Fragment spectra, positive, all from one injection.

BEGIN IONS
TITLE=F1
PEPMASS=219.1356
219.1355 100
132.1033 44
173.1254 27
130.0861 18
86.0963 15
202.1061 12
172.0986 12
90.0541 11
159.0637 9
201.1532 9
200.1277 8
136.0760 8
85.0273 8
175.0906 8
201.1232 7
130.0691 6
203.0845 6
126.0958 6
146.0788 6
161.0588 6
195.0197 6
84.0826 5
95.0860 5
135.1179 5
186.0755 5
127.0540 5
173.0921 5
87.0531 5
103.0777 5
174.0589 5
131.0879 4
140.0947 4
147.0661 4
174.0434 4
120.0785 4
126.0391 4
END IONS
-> Tentatively Serylleucine, CC(C)CC(NC(=O)C(N)CO)C(=O)O or a related isomer (C9H18N2O4, [M+H]+). Elutes at 0.8 min.

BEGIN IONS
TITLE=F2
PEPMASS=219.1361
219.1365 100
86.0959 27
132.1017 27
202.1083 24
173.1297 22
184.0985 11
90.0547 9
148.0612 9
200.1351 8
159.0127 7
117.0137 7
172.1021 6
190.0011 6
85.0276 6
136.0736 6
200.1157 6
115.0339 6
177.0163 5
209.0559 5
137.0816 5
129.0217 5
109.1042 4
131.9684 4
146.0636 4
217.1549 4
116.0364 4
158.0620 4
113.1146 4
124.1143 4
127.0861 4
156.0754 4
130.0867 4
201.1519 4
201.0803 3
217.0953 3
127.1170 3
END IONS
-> Mass differences fit NH3 to 202.1083, H2O + NH3 to 184.0985, CH2O2 to 173.1297. Candidate ion formulas, none certain: C9H19N2O4+, score 0.73. Top candidate: [M+H]+ of C9H18N2O4. Assuming C9H19N2O4+: assigned ions: 202.1083 C9H16NO4+, 184.0985 C9H14NO3+, 173.1297 C8H17N2O2+, 148.0612 C5H10NO4+, 137.0816 C5H13O4+, 132.1017 C6H14NO2+, 130.0867 C6H12NO2+, 127.0861 C6H11N2O+, 90.0547 C3H8NO2+, 86.0959 C5H12N+, 85.0276 C4H5O2+. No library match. Elutes at 0.8 min.

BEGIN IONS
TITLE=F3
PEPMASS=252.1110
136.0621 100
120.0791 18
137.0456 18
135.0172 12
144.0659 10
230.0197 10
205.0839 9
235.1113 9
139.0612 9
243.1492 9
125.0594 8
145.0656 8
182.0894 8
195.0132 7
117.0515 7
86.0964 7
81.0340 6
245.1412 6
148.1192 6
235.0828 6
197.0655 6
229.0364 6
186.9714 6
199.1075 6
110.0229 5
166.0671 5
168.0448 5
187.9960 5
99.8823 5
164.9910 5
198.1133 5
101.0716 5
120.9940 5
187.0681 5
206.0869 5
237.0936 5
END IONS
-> Likely formula C10H13N5O3 ([M+H]+, ion C10H14N5O3+). Elutes at 0.9 min.
Candidates for C10H13N5O3 [M+H]+, with the chance of each: 22% cordycepin, Nc1ncnc2c1ncn2C1OC(CO)CC1O | 3% Oxetanocin A, Nc1ncnc2c1ncn2C1OC(CO)C1CO | 75% not listed
Peaks: 235.0828: C10H11N4O3+ (NH3 lost) | 144.0659: C6H10NO3+ | 139.0612: C5H7N4O+ | 137.0456: C5H5N4O+ | 136.0621: C5H6N5+ | 125.0594: C7H9O2+ | 101.0716: C4H9N2O+ | 81.0340: C5H5O+

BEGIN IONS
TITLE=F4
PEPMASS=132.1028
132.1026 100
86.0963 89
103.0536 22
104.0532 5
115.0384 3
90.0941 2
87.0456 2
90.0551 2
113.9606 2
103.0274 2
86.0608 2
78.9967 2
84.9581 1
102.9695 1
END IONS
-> Tentatively Leucine, CC(C)CC(N)C(=O)O or a related isomer (C6H13NO2, [M+H]+). Elutes at 0.9 min.
Candidates for C6H13NO2 [M+H]+, with the chance of each: 30% Leucine, CC(C)CC(N)C(=O)O | 5% Isoleucine, CCC(C)C(N)C(=O)O | 65% not listed
Peaks: 132.1026: precursor | 86.0963: C5H12N+ (CH2O2 lost)

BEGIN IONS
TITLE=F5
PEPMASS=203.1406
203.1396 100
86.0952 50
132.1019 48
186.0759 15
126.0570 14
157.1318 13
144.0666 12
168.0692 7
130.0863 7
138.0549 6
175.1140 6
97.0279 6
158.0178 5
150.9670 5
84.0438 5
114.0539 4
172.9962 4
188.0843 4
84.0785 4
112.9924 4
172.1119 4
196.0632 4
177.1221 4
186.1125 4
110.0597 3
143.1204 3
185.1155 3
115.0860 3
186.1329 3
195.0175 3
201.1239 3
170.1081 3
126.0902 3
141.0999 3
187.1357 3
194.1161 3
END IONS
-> Likely formula C9H18N2O3 ([M+H]+, ion C9H19N2O3+). Elutes at 0.8 min.

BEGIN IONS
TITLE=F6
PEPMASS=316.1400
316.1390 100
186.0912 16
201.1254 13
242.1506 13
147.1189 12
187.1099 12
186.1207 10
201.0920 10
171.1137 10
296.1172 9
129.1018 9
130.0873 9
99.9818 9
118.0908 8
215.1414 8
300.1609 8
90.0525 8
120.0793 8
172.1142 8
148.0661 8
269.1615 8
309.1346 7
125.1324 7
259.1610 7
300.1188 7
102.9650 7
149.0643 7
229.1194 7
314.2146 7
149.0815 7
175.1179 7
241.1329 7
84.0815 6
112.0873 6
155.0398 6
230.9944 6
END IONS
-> Tentative composition C12H23NNaO7+. This ion alone may not settle the call. Elutes at 0.9 min.

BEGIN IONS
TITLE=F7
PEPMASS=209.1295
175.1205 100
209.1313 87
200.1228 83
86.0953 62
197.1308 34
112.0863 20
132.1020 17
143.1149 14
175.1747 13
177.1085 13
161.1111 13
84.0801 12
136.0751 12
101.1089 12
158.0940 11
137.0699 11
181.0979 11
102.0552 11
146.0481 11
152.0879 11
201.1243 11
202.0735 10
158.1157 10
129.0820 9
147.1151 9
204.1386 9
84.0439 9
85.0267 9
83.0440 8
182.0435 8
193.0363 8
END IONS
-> Mass differences fit C2H4 to 181.0979. By mass alone: 102.0552 C4H8NO2+, 84.0801 C5H10N+. Formula: undetermined. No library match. Elutes at 0.8 min.

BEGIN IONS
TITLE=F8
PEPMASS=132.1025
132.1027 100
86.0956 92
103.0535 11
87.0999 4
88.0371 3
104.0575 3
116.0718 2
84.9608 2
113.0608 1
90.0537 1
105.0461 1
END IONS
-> Tentatively Leucine, CC(C)CC(N)C(=O)O or a related isomer (C6H13NO2, [M+H]+). Likely class: Carboxylic acids and derivatives. Elutes at 0.8 min.
Candidates for C6H13NO2 [M+H]+, with the chance of each: 30% Leucine, CC(C)CC(N)C(=O)O | 5% Isoleucine, CCC(C)C(N)C(=O)O | 65% not listed
Peaks: 132.1027: precursor | 86.0956: C5H12N+ (CH2O2 lost)

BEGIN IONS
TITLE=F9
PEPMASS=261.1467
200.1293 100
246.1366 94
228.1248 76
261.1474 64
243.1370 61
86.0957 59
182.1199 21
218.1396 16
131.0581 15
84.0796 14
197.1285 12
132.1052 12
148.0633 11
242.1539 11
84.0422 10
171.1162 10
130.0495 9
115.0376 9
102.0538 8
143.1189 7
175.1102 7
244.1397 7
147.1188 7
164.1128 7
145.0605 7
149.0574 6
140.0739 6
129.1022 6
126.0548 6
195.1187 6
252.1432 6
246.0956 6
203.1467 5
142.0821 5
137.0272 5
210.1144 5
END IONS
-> Mass differences fit H2O to 243.1370, HNCO to 218.1396. By mass alone: 143.1189 C7H15N2O+, 86.0957 C5H12N+. Formula: undetermined. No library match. Elutes at 0.9 min.

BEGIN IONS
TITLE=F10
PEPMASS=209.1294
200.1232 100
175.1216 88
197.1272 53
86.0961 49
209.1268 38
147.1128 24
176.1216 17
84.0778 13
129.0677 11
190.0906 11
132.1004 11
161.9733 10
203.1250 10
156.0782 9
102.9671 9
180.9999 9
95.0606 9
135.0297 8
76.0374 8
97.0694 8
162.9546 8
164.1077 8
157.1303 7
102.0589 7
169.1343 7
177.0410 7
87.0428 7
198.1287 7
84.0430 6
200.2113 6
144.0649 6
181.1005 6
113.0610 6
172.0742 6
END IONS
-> Tentative composition C11H17N2O2+. The call may need more than this one scan. Elutes at 0.8 min.

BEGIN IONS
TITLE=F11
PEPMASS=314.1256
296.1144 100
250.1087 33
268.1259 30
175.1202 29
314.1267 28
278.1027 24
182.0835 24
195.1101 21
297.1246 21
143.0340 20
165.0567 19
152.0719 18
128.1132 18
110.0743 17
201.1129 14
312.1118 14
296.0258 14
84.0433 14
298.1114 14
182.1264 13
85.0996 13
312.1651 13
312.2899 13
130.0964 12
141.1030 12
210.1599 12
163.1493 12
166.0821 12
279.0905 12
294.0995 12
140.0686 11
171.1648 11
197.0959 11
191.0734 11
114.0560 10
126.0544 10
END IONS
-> Tentative composition C14H20NO7+. A better scan would help confirm this. Elutes at 0.8 min.

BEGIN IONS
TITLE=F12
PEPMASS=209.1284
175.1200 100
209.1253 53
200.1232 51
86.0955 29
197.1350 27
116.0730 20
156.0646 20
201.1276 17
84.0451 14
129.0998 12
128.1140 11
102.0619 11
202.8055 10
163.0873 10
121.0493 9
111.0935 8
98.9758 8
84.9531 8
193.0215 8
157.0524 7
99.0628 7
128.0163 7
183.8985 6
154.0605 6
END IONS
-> By mass alone: 86.0955 C5H12N+, 84.0451 C4H6NO+. Formula: undetermined. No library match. Elutes at 0.9 min.

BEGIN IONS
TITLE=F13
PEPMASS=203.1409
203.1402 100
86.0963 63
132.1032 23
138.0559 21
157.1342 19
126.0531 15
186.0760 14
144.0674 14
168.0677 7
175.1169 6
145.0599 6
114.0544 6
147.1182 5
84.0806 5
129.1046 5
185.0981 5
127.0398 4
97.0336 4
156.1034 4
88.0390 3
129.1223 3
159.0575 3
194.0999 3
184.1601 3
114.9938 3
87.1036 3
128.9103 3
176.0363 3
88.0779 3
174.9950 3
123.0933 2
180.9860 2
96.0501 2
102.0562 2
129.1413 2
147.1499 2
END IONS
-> Likely formula C9H18N2O3 ([M+H]+, ion C9H19N2O3+). Likely class: Carboxylic acids and derivatives. Elutes at 0.8 min.
Candidates for C9H18N2O3 [M+H]+, with the chance of each: 6% Ala-Ile, CCC(C)C(NC(=O)C(C)N)C(=O)O | 5% H-Beta-Ala-Leu-OH, CC(C)CC(NC(=O)CCN)C(=O)O | 4% 2-(3-aminopropanoylamino)-3-methylpentanoic acid, CCC(C)C(NC(=O)CCN)C(=O)O | 4% Ala-Leu, CC(C)CC(NC(=O)C(C)N)C(=O)O | 81% not listed
Peaks: 203.1402: precursor | 157.1342: C8H17N2O+ (CH2O2 lost) | 156.1034: C8H14NO2+ (CH5NO lost) | 145.0599: C5H9N2O3+ (C4H10 lost) | 132.1032: C6H14NO2+ (C3H5NO lost) | 114.0544: C5H8NO2+ (C4H11NO lost) | 88.0390: C3H6NO2+ | 86.0963: C5H12N+ | 84.0806: C5H10N+

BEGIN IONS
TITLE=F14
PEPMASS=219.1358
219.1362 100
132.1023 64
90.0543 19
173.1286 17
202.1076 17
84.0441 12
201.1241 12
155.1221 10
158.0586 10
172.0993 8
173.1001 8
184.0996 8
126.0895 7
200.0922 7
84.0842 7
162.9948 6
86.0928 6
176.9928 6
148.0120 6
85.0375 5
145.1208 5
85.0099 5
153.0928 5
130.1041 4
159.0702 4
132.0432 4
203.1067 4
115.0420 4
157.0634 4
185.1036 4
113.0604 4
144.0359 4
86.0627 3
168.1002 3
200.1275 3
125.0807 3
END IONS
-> Tentatively Serylleucine, CC(C)CC(NC(=O)C(N)CO)C(=O)O or a related isomer (C9H18N2O4, [M+H]+). Likely class: Carboxylic acids and derivatives. Elutes at 0.8 min.
Candidates for C9H18N2O4 [M+H]+, with the chance of each: 43% Serylleucine, CC(C)CC(NC(=O)C(N)CO)C(=O)O | 4% Ser-Ile, CCC(C)C(NC(=O)C(N)CO)C(=O)O | 3% CC(C)CC(NC(=O)C(O)CN)C(=O)O | 50% not listed
Peaks: 219.1362: precursor | 202.1076: C9H16NO4+ (NH3 lost) | 201.1241: C9H17N2O3+ (H2O lost) | 173.1286: C8H17N2O2+ (CH2O2 lost) | 132.1023: C6H14NO2+ (C3H5NO2 lost) | 113.0604: C6H9O2+ | 90.0543: C3H8NO2+ | 84.0441: C4H6NO+

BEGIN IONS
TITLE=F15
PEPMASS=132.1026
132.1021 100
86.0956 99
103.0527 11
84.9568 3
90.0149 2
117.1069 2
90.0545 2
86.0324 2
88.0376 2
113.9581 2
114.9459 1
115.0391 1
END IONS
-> Tentatively Leucine, CC(C)CC(N)C(=O)O or a related isomer (C6H13NO2, [M+H]+). Likely class: Carboxylic acids and derivatives. Elutes at 0.8 min.
Candidates for C6H13NO2 [M+H]+, with the chance of each: 30% Leucine, CC(C)CC(N)C(=O)O | 5% Isoleucine, CCC(C)C(N)C(=O)O | 65% not listed
Peaks: 132.1021: precursor | 86.0956: C5H12N+ (CH2O2 lost)

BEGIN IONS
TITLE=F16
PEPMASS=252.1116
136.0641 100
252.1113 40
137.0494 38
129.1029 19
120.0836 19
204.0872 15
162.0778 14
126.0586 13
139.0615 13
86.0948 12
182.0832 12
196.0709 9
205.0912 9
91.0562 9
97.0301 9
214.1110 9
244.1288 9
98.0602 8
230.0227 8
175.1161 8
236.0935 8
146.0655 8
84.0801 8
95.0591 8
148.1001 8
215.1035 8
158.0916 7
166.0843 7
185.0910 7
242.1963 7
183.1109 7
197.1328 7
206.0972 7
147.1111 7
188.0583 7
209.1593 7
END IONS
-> Likely formula C10H13N5O3 ([M+H]+, ion C10H14N5O3+). A better scan would help confirm this. Elutes at 0.9 min.
Candidates for C10H13N5O3 [M+H]+, with the chance of each: 10% cordycepin, Nc1ncnc2c1ncn2C1OC(CO)CC1O | 5% Oxetanocin A, Nc1ncnc2c1ncn2C1OC(CO)C1CO | 5% 5'-deoxyadenosine, CC1OC(n2cnc3c(N)ncnc32)C(O)C1O | 4% Deoxyadenosine, Nc1ncnc2c1ncn2C1CC(O)C(CO)O1 | 76% not listed
Peaks: 252.1113: precursor | 204.0872: C9H10N5O+ (CH4O2 lost) | 196.0709: C8H10N3O3+ (C2H4N2 lost) | 162.0778: C7H8N5+ (C3H6O3 lost) | 158.0916: C6H12N3O2+ (C4H2N2O lost) | 139.0615: C5H7N4O+ | 136.0641: C7H8N2O+• | 98.0602: C5H8NO+ | 84.0801: C5H10N+

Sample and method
Organism: Mus musculus
MS platform: maXis
This injection: time: 6 months; extract: ethanol-water (9:1); strain: C57Bl/6; material: feces; health: NASH, obesity, CD8KO; genotype: Cd8a knockout; antibiotics: none; method: reverse phase C18, ESI positive, maXis Impact HD; treatment: high-fat diet
Dataset: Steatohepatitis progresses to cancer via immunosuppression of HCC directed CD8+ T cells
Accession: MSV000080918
